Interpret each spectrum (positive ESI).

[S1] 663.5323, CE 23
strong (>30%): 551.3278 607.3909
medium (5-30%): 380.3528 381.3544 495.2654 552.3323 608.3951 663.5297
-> Tentative composition C39H76KO5+. Another ion of the same compound would help confirm this. Much of the strong signal is not assigned to this ion. tR 9.4 min.

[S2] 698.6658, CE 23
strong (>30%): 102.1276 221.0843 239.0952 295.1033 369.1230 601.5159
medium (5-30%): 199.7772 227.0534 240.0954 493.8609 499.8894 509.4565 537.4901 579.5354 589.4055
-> Tentative composition C43H88NO5+. A better scan would help confirm this. The spectrum may be mixed. tR 9.4 min.

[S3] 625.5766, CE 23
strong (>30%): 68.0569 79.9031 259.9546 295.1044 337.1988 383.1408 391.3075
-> Composition C39H77O5+; not identified further. A better scan would help confirm this. Much of the strong signal is not assigned to this ion. tR 9.5 min.

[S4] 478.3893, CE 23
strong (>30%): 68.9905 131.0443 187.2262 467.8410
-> Tentative composition C29H52NO4+. Much of the strong signal is not assigned to this ion. The spectrum may be mixed. tR 9.5 min.

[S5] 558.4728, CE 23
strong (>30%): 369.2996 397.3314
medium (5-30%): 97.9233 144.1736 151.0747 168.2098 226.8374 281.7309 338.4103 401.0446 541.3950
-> Tentative composition C32H64NO6+. tR 9.5 min.
Fragment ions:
  151.0747 C9H11O2+
  369.2996 C22H41O4+
  397.3314 C24H45O4+

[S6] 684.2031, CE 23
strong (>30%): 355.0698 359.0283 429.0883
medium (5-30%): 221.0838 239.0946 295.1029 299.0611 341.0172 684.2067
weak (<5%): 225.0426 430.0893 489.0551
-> Reads as siloxane background ion. tR 9.5 min.

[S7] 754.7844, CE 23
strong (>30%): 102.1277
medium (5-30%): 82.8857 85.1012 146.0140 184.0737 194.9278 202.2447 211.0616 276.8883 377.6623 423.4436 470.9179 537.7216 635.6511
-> No confident formula. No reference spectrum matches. The spectrum may be mixed. tR 9.5 min.

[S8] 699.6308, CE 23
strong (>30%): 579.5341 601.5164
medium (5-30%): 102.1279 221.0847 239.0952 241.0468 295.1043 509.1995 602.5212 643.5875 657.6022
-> Tentative composition C42H84NO6+. What was isolated is the M+1 isotope of that ion. tR 9.5 min.

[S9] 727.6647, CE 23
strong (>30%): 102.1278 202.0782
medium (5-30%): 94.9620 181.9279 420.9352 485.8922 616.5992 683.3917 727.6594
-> Tentative composition C44H88NO6+. What was isolated is the M+1 isotope of that ion. The spectrum may be mixed. tR 9.5 min.

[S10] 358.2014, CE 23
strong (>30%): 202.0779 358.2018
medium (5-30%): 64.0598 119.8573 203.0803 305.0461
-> Tentative composition C21H28NO4+. A better scan would help confirm this. tR 9.5 min.

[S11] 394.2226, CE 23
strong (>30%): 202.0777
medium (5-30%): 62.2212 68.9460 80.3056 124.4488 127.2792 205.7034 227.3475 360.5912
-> Tentative composition C21H32NO6+. Another ion of the same compound would help confirm this. tR 9.5 min.

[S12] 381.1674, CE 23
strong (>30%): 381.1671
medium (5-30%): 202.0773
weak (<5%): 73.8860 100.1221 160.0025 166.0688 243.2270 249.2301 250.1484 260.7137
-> Tentative composition C21H26NaO5+. Another ion of the same compound would help confirm this. tR 9.5 min.

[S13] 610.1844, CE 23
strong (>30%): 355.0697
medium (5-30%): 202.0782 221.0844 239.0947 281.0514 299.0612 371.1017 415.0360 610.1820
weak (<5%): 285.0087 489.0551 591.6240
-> Reads as siloxane background ion. tR 9.5 min.

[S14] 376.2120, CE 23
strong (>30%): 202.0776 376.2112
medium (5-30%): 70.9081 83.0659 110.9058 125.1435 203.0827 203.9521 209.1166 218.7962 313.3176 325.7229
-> Tentative composition C21H30NO5+. A better scan would help confirm this. Much of the strong signal is not assigned to this ion. tR 9.5 min.

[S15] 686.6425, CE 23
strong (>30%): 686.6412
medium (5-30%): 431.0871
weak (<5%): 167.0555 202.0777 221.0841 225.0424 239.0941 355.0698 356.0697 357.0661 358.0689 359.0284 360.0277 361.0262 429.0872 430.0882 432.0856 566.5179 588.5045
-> Tentative composition C43H85NNaO3+. Another ion of the same compound would help confirm this. The spectrum may be mixed. tR 9.5 min.

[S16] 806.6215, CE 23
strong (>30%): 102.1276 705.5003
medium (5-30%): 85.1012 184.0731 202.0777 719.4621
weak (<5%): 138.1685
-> No confident formula. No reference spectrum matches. tR 9.6 min.

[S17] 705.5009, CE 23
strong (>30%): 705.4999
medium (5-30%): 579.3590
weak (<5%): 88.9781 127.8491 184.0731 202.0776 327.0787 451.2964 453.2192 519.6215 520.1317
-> Formula candidates: C45H70O4P+ 0.40. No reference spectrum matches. tR 9.6 min.

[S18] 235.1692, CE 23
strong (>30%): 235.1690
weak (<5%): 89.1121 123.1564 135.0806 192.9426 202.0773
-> Tentative composition C15H23O2+. A better scan would help confirm this. tR 9.6 min.

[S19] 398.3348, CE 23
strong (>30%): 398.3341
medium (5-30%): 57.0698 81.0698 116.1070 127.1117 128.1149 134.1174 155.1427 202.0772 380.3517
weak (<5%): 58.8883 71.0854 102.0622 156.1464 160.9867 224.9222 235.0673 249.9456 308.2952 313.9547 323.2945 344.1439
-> Composition C24H45O4+; not identified further. What was isolated is the M+1 isotope of that ion. tR 9.6 min.

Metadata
Organism or sample type: Homo sapiens
Instrument: Thermo Orbitrap Exploris 240
Material: cultured fibroblast cells
Strain: HFF-hTERT fibroblasts
Time: 24 hours post infection
Treatment: HCMV infection (TB40/E-GFP)
This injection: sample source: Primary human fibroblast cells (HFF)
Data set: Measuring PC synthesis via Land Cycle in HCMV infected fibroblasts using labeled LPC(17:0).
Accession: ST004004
